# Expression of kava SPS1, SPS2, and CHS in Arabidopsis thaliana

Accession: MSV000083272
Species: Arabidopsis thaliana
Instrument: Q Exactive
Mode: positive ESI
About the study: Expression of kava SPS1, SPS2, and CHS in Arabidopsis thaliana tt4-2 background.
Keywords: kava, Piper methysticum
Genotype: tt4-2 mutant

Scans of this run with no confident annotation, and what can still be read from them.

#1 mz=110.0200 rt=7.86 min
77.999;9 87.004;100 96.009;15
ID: Likely magnesium adduct ion: MgC2H4N3O+.

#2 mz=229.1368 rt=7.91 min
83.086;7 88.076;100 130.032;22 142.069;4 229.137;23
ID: [M+H]+ of C11H20N2OS, probably N-cyclohexylmorpholine-4-carbothioamide, S=C(NC1CCCCC1)N1CCOCC1.
Fragment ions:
229.137 precursor
142.069 C7H12NS+ (*C(=S)NC1CCCCC1)
130.032 C5H8NOS+ (*C(=S)N1CCOCC1)
88.076 C4H10NO+ (*N1CCOCC1)
83.086 C6H11+ (*C1CCCCC1)
Candidates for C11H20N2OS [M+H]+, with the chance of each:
N-cyclohexylmorpholine-4-carbothioamide, S=C(NC1CCCCC1)N1CCOCC1: 74%
other: 26%

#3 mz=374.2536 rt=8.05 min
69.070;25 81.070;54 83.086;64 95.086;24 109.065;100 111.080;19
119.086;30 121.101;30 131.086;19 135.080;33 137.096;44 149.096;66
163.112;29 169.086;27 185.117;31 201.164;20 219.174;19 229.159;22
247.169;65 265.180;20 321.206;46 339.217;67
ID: A weak lead: MG 16:3;O2, C19H32O6, [M+NH4]+.
Fragment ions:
339.217 C19H31O5+ (loss of H2O + NH3)
321.206 C19H29O4+ (loss of 2 H2O + NH3)
265.180 C16H25O3+
247.169 C16H23O2+
229.159 C16H21O+
201.164 C15H21+
185.117 C10H17O3+
169.086 C9H13O3+
163.112 C11H15O+
149.096 C10H13O+
137.096 C9H13O+
135.080 C9H11O+
131.086 C10H11+
121.101 C9H13+
119.086 C9H11+
111.080 C7H11O+
109.065 C7H9O+
95.086 C7H11+
83.086 C6H11+
81.070 C6H9+
69.070 C5H9+

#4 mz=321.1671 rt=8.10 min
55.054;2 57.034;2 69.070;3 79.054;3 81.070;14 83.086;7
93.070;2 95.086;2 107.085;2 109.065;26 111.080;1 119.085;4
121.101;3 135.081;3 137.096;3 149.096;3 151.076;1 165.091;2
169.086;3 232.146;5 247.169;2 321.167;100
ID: Likely formula C16H26O5 ([M+Na]+, ion C16H26NaO5+). This scan alone may not settle the call.
Fragment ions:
321.167 precursor
247.169 C16H23O2+ (loss of H3NaO3)
232.146 C15H20O2+•
169.086 C9H13O3+
165.091 C10H13O2+
151.076 C9H11O2+
149.096 C10H13O+
137.096 C9H13O+
135.081 C9H11O+
121.101 C9H13+
119.085 C9H11+
109.065 C7H9O+
107.085 C8H11+
95.086 C7H11+
93.070 C7H9+
83.086 C6H11+
81.070 C6H9+
79.054 C6H7+
69.070 C5H9+
57.034 C3H5O+
55.054 C4H7+

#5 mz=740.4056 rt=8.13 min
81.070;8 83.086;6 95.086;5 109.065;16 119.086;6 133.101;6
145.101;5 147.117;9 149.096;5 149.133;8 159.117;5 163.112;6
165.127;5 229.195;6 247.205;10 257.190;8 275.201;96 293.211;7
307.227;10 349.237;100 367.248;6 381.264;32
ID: Likely formula C34H58O16 ([M+NH4]+, ion C34H62NO16+).
Fragment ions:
381.264 C22H37O5+
367.248 C21H35O5+
349.237 C21H33O4+
307.227 C19H31O3+
293.211 C18H29O3+
275.201 C18H27O2+
257.190 C18H25O+
247.205 C17H27O+
229.195 C17H25+
165.127 C11H17O+
163.112 C11H15O+
159.117 C12H15+
149.133 C11H17+
149.096 C10H13O+
147.117 C11H15+
145.101 C11H13+
133.101 C10H13+
119.086 C9H11+
109.065 C7H9O+
95.086 C7H11+
83.086 C6H11+
81.070 C6H9+

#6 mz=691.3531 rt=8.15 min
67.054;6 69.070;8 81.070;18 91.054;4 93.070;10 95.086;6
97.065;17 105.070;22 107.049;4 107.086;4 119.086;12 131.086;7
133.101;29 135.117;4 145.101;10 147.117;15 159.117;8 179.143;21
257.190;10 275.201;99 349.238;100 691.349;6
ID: Best ion formula, uncertain: C33H55O15+.
Fragment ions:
691.349 precursor
349.238 C21H33O4+
275.201 C18H27O2+
257.190 C18H25O+
179.143 C12H19O+
159.117 C12H15+
147.117 C11H15+
145.101 C11H13+
135.117 C10H15+
133.101 C10H13+
131.086 C10H11+
119.086 C9H11+
105.070 C8H9+
97.065 C6H9O+
95.086 C7H11+
93.070 C7H9+
81.070 C6H9+
69.070 C5H9+
67.054 C5H7+

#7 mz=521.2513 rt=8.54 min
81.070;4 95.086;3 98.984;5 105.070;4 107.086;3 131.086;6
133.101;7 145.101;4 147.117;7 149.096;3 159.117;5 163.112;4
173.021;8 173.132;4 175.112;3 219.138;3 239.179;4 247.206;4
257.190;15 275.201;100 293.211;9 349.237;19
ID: Likely formula C24H41O10P ([M+H]+, ion C24H42O10P+).
Fragment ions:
349.237 C21H33O4+
293.211 C18H29O3+
275.201 C18H27O2+
257.190 C18H25O+
173.021 C3H10O6P+
159.117 C12H15+
147.117 C11H15+
145.101 C11H13+
133.101 C10H13+
131.086 C10H11+
105.070 C8H9+
98.984 H4O4P+

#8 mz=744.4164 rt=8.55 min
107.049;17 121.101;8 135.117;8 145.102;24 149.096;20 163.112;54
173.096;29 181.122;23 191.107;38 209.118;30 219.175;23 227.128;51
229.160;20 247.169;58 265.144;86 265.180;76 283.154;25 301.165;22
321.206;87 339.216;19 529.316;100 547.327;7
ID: Likely formula C37H58O14 ([M+NH4]+, ion C37H62NO14+).
Fragment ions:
547.327 C31H47O8+
339.216 C19H31O5+
321.206 C19H29O4+
301.165 C15H25O6+
283.154 C15H23O5+
265.180 C16H25O3+
265.144 C15H21O4+
247.169 C16H23O2+
229.160 C16H21O+
227.128 C12H19O4+
219.175 C15H23O+
209.118 C12H17O3+
191.107 C12H15O2+
181.122 C11H17O2+
173.096 C12H13O+
163.112 C11H15O+
149.096 C10H13O+
145.102 C11H13+
135.117 C10H15+
121.101 C9H13+
107.049 C7H7O+

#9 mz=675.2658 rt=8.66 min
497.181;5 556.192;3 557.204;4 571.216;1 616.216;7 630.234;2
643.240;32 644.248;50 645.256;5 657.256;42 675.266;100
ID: Formula candidates: C32H40FN4O11+ (100% of fragment height); C35H39N4O10+ (100% of fragment height). The first would be C32H39FN4O11 as [M+H]+. Under C32H40FN4O11+: main product ions: 657.256 C32H38FN4O10+, 645.256 C31H38FN4O10+, 643.240 C31H36FN4O10+, 556.192 C27H30N3O10+. Losses from the precursor: H2O to 657.256, CH4O to 643.240.

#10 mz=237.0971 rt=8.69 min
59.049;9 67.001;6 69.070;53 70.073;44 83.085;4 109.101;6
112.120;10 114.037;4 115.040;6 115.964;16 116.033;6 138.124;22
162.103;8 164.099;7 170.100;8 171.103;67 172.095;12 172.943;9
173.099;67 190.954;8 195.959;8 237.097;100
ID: Fragments with one fitting formula: 162.103 C9H12N3+, 69.070 C5H9+, 59.049 C3H7O+.

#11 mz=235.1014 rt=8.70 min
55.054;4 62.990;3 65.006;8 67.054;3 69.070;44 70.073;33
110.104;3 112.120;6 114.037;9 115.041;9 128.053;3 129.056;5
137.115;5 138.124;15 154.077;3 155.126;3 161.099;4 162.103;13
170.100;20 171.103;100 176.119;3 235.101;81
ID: The ion is C10H20NOS2+. The selected precursor is its M+1 isotope peak.

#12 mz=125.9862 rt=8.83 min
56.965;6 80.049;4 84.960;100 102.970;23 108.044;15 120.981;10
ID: Likely calcium adduct ion: CaC3H4NO2+.

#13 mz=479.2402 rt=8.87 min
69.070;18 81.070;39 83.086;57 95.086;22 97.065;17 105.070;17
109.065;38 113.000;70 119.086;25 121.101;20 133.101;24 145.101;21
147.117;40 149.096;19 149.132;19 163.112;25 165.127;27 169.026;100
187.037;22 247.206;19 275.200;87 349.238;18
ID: Formula candidates: C22H40O9P+ (100% of fragment height); C27H36NaO6+ (100% of fragment height). The first would be C22H39O9P as [M+H]+. Under C22H40O9P+: peaks explained: 349.238 C21H33O4+, 275.200 C18H27O2+, 247.206 C17H27O+, 187.037 C4H12O6P+, 169.026 C4H10O5P+, 165.127 C11H17O+, 163.112 C11H15O+, 149.132 C11H17+, 149.096 C10H13O+, 147.117 C11H15+, 145.101 C11H13+, 133.101 C10H13+, 121.101 C9H13+, 119.086 C9H11+, 113.000 CH6O4P+, 109.065 C7H9O+, 105.070 C8H9+, 97.065 C6H9O+, 95.086 C7H11+, 83.086 C6H11+, 81.070 C6H9+, 69.070 C5H9+.

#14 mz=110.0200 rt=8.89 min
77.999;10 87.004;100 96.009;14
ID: Likely magnesium adduct ion: MgC2H4N3O+.

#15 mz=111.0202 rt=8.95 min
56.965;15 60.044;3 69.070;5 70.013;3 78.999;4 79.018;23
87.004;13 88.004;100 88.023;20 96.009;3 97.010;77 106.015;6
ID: Unassigned.

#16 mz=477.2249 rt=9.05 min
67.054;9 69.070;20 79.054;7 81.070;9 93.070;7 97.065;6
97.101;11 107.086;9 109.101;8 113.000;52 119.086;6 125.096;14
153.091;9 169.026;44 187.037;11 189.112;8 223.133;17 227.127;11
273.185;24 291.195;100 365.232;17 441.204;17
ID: Best ion formula, uncertain: C25H29N6O4+. The call may need more than this one scan.

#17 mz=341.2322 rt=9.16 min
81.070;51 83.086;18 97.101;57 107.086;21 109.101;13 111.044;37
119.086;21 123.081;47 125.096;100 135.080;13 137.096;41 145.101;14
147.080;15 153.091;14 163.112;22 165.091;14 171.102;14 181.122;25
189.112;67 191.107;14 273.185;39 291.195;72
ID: A weak lead: FA 18:3;O3 methyl ester, C19H32O5, [M+H]+.
Fragment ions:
291.195 C18H27O3+ (loss of CH6O2)
273.185 C18H25O2+ (loss of CH8O3)
189.112 C9H17O4+
181.122 C11H17O2+
171.102 C9H15O3+
165.091 C10H13O2+
163.112 C11H15O+
153.091 C9H13O2+
147.080 C10H11O+
145.101 C11H13+
137.096 C9H13O+
135.080 C9H11O+
125.096 C8H13O+
123.081 C8H11O+
119.086 C9H11+
111.044 C6H7O2+
109.101 C8H13+
107.086 C8H11+
97.101 C7H13+
83.086 C6H11+
81.070 C6H9+

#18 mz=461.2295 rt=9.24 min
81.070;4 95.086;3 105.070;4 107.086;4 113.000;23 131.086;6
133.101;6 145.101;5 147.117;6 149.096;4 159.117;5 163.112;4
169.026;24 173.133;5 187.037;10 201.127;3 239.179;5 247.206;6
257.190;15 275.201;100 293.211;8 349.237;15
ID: Formula candidates: C22H38O8P+ (100% of fragment height); C27H34NaO5+ (100% of fragment height). The first would be C22H37O8P as [M+H]+. Under C22H38O8P+: assigned ions: 349.237 C21H33O4+, 293.211 C18H29O3+, 275.201 C18H27O2+, 257.190 C18H25O+, 247.206 C17H27O+, 239.179 C18H23+, 187.037 C4H12O6P+, 173.133 C13H17+, 169.026 C4H10O5P+, 159.117 C12H15+, 149.096 C10H13O+, 147.117 C11H15+, 145.101 C11H13+, 133.101 C10H13+, 131.086 C10H11+, 113.000 CH6O4P+.

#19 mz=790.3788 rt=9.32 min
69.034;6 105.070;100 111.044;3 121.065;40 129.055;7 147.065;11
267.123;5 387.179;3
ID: Likely formula C22H26O6 ([2M+NH4]+, ion C44H56NO12+). Another ion of the same compound would help confirm this.
Fragment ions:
267.123 C14H19O5+
147.065 C6H11O4+
129.055 C6H9O3+
121.065 C8H9O+
105.070 C8H9+
69.034 C4H5O+

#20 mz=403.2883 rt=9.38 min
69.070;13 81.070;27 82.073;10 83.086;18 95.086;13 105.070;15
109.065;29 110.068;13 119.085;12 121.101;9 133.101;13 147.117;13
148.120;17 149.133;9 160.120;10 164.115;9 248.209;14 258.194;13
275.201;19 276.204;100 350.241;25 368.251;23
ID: The ion is C21H40NO6+. The selected precursor is its M+1 isotope peak.

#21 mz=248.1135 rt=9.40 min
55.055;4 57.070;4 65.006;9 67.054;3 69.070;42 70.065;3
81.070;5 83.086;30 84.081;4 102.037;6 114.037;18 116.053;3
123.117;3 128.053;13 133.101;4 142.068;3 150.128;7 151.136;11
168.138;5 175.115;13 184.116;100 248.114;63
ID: [M+H]+ of C11H21NOS2, probably 1-isothiocyanato-9-(methylsulfinyl)nonane, C[S+]([O-])CCCCCCCCCN=C=S.
Fragment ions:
248.114 precursor
184.116 C10H18NS+ (*CCCCCCCCCN=C=S)
175.115 C9H19OS+ (*CCCCCCCC[S+](C)[O-])
168.138 C10H18NO+ (loss of CH4S2)
150.128 C10H16N+ (loss of CH6OS2)
128.053 C6H10NS+ (*CCCCCN=C=S)
114.037 C5H8NS+ (*CCCCN=C=S)
102.037 C4H8NS+ (*CCCN=C=S)
83.086 C6H11+
81.070 C6H9+
69.070 C5H9+
65.006 CH5OS+
Candidates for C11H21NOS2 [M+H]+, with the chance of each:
1-isothiocyanato-9-(methylsulfinyl)nonane, C[S+]([O-])CCCCCCCCCN=C=S: 74%
other: 26%

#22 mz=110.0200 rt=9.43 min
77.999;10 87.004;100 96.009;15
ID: Likely magnesium adduct ion: MgC2H4N3O+.
